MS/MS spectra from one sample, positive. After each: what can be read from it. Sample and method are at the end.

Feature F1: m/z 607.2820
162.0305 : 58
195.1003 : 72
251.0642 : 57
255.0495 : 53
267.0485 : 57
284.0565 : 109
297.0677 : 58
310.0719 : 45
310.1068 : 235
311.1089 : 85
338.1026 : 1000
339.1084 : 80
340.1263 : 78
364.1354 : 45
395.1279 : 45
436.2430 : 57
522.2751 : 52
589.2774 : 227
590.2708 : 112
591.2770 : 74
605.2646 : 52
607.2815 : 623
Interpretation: Ion formula probably C37H39N2O6+. This scan alone may not settle the call. Elutes at 9.7 min.
Peaks: 284.0565 C15H10NO5+; 310.0719 C17H12NO5+; 310.1068 C18H16NO4+; 338.1026 C19H16NO5+; 364.1354 C25H18NO2+; 607.2815 precursor

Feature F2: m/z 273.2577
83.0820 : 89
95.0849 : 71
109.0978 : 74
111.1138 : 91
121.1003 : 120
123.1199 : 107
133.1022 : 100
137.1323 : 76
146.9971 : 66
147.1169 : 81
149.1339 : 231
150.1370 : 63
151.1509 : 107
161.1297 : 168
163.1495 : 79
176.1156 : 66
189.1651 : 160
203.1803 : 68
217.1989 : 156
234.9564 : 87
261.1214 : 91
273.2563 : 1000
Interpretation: The ion is C20H33+. Elutes at 9.8 min.

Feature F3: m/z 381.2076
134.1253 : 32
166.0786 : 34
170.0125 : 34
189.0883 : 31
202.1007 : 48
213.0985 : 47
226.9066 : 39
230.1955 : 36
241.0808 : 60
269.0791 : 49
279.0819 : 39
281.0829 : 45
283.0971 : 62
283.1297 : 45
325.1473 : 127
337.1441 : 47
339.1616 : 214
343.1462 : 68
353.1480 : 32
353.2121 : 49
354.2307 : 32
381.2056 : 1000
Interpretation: The ion is C24H29O4+. This scan alone may not settle the call. Elutes at 9.9 min.

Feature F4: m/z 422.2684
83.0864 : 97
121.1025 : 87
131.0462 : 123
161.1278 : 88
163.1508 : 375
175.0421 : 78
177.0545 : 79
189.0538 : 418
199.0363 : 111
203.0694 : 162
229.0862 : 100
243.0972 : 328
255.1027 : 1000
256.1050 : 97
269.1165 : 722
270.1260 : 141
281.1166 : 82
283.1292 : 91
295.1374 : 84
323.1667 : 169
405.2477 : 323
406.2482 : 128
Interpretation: Fragments with one fitting formula: 121.1025 C9H13+, 83.0864 C6H11+. Formula candidates: C27H36NO3+ (65% of fragment height). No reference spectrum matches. Elutes at 9.9 min.

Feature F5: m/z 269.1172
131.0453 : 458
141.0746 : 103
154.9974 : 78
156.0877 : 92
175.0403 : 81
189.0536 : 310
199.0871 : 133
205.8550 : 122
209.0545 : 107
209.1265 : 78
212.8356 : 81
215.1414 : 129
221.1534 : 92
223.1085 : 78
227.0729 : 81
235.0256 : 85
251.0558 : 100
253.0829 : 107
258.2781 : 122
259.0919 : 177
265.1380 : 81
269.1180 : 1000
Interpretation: Ion formula probably C17H17O3+. This scan alone may not settle the call. Much of the strong signal is not assigned to this ion. Elutes at 9.9 min.

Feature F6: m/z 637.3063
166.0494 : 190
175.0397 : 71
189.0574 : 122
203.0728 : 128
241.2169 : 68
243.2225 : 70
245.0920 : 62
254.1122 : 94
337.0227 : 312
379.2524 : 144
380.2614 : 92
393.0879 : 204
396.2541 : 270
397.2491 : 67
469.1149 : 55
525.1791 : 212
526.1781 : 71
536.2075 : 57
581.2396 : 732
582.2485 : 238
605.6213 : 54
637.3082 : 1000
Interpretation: Ion formula probably C23H46N6NaO13+. This scan alone may not settle the call. Elutes at 10.0 min.
Candidates for C23H46N6O13 [M+Na]+, with the chance of each: Neomycin, NCC1OC(OC2C(CO)OC(OC3C(O)C(N)CC(N)C3OC3OC(CN)C(O)C(O)C3N)C2O)C(N)C(O)C1O 0.21; other 0.79
Peaks: 175.0397 C10H7O3+; 241.2169 C15H29O2+; 380.2614 C17H35N5NaO3+; 396.2541 C20H34N3O5+; 469.1149 C11H22N6NaO13+; 525.1791 C15H30N6NaO13+; 536.2075 C19H35N3NaO13+; 581.2396 C19H38N6NaO13+; 637.3082 precursor

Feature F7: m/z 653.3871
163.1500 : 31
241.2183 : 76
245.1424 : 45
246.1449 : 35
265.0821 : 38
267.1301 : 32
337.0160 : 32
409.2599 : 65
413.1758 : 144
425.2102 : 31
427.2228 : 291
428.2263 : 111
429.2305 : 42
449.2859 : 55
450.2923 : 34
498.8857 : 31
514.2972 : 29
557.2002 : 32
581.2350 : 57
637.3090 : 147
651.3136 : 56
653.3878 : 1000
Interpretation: Ion C33H58NaO11+, likely [M+Na]+ of C33H58O11; structure open. This scan alone may not settle the call. Elutes at 10.0 min.
Peaks: 163.1500 C12H19+; 241.2183 C15H29O2+; 413.1758 C18H30NaO9+; 427.2228 C18H35O11+; 449.2859 C24H42NaO6+; 653.3878 precursor

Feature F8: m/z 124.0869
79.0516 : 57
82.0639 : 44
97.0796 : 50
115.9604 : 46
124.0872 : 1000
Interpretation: Ion C6H10N3+, likely [M+H]+ of C6H9N3; structure open. Elutes at 10.1 min.

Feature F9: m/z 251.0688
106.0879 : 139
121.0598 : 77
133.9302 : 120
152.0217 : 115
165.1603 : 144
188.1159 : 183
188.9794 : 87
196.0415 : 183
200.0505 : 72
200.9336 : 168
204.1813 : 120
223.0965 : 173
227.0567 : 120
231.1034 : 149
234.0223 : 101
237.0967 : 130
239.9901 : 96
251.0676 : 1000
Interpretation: The ion is C14H12NaO3+. This ion alone may not settle the call. Much of the strong signal is not assigned to this ion. Elutes at 10.1 min.

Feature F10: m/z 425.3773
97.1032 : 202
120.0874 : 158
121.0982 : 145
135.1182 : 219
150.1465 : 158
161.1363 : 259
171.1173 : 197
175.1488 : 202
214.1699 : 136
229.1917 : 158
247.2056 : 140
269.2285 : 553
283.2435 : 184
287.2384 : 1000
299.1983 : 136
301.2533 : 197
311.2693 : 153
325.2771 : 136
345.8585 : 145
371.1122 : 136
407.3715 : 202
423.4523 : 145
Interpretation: Formula candidates: C30H49O+ (52% of fragment height). Assuming C30H49O+: fragment formulas: 407.3715 C30H47+, 301.2533 C21H33O+, 287.2384 C20H31O+, 283.2435 C21H31+, 269.2285 C20H29+, 247.2056 C17H27O+, 175.1488 C13H19+, 171.1173 C13H15+, 135.1182 C10H15+. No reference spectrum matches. Elutes at 10.2 min.

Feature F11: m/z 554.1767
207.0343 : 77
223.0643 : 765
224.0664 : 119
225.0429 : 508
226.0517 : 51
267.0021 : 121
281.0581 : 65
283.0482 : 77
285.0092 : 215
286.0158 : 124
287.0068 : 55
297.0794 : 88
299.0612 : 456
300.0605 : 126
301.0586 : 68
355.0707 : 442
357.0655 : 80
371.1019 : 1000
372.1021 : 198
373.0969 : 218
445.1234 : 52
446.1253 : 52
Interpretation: Likely siloxane background ion. Elutes at 10.2 min.

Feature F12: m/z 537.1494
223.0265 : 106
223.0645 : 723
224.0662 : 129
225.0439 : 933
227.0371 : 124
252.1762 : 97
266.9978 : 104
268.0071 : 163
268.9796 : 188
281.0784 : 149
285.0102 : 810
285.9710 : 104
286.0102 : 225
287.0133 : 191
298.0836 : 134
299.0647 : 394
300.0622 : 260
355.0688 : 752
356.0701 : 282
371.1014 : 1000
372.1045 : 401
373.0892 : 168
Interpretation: Likely siloxane background ion. Elutes at 10.2 min.

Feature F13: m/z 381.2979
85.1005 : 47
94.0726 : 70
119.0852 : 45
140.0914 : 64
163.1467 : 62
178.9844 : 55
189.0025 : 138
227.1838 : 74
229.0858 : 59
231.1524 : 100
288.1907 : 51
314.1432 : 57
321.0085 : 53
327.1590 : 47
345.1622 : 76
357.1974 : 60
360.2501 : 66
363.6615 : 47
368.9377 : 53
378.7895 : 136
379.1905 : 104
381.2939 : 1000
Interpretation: Fragments with one fitting formula: 85.1005 C6H13+. No formula scored well. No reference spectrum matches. Elutes at 10.2 min.

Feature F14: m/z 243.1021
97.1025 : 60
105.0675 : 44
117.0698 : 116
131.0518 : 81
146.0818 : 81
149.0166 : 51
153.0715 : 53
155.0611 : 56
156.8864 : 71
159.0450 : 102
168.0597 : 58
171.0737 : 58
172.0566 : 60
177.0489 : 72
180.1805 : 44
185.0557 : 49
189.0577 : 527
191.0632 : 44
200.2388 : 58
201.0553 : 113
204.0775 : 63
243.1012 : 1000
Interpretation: Ion formula probably C15H15O3+. Elutes at 10.3 min.

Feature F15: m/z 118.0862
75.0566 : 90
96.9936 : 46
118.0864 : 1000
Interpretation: Ion formula probably C5H12NO2+. Elutes at 10.3 min.

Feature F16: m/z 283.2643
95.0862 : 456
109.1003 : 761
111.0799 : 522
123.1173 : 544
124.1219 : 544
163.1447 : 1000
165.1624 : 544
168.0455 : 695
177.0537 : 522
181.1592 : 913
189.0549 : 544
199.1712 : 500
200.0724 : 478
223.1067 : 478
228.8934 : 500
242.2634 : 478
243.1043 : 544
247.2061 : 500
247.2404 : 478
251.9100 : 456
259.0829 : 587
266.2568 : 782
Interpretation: The ion is C18H35O2+. This scan alone may not settle the call. Much of the strong signal is not assigned to this ion. Elutes at 10.3 min.

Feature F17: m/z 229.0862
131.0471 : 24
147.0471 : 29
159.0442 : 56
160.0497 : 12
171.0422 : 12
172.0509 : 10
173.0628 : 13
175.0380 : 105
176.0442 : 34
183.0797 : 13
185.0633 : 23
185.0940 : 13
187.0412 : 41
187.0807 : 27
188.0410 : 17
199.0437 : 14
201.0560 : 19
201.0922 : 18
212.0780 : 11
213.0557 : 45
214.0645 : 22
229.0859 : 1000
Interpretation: Ion C14H13O3+, likely [M+H]+ of C14H12O3; structure open. This scan alone may not settle the call. Elutes at 10.3 min.
Candidates for C14H12O3 [M+H]+, with the chance of each: Seselin, CC1(C)C=Cc2c(ccc3ccc(=O)oc23)O1 0.08; angenomalin, C=C(C)C1Cc2c(ccc3ccc(=O)oc23)O1 0.07; other 0.85
Peaks: 159.0442 C10H7O2+; 175.0380 C10H7O3+; 183.0797 C13H11O+; 187.0412 C11H7O3+; 201.0560 C12H9O3+; 201.0922 C13H13O2+; 213.0557 C13H9O3+; 229.0859 precursor

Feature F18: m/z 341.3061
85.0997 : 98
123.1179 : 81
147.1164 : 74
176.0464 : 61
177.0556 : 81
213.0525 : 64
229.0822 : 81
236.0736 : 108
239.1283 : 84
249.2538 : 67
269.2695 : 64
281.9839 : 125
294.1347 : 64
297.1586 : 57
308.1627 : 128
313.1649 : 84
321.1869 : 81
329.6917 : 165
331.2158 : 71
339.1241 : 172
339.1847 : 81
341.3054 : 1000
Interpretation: Ion formula probably C21H41O3+. This scan alone may not settle the call. Elutes at 10.4 min.

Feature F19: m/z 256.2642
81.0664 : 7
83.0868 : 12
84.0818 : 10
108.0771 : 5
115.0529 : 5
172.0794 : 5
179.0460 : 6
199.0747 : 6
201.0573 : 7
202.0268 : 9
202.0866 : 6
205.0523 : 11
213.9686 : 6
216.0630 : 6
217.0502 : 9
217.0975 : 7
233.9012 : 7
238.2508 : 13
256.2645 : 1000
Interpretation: Ion formula probably C16H34NO+. This scan alone may not settle the call. Elutes at 10.5 min.

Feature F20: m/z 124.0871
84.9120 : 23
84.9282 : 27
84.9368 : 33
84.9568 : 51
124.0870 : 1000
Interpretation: Ion formula probably C6H10N3+. Elutes at 10.6 min.

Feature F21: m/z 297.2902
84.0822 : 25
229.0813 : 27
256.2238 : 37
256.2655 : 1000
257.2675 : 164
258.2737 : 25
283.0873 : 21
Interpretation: Ion formula probably C18H37N2O+. This ion alone may not settle the call. Elutes at 10.6 min.
Peaks: 256.2655 C16H34NO+

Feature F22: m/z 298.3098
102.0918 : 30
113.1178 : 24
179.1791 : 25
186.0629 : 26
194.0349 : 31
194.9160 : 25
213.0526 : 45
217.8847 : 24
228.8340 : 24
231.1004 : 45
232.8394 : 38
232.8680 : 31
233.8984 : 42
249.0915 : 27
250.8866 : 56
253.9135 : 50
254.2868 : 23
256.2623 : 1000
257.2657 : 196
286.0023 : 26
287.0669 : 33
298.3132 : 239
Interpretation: Ion C19H40NO+, likely [M+H]+ of C19H39NO; structure open. Likely class: Fatty Acyls. This scan alone may not settle the call. Elutes at 10.6 min.
Candidates for C19H39NO [M+H]+, with the chance of each: Palmitoylisopropylamide, CCCCCCCCCCCCCCCC(=O)NC(C)C 0.30; Hexadecanoic acid propylamide, CCCCCCCCCCCCCCCC(=O)NCCC 0.03; other 0.67
Peaks: 256.2623 C16H34NO+; 298.3132 precursor

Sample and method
Organism: Citrus sinensis
Mass spectrometer: maXis 4G
Preparation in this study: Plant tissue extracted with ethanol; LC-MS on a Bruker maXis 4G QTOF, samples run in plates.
Sample metadata: health: Survivor; genotype: rootstock: Sour Orange; strain: Parson Brown; material: Roots; hlb disease rating: 2.5
Dataset: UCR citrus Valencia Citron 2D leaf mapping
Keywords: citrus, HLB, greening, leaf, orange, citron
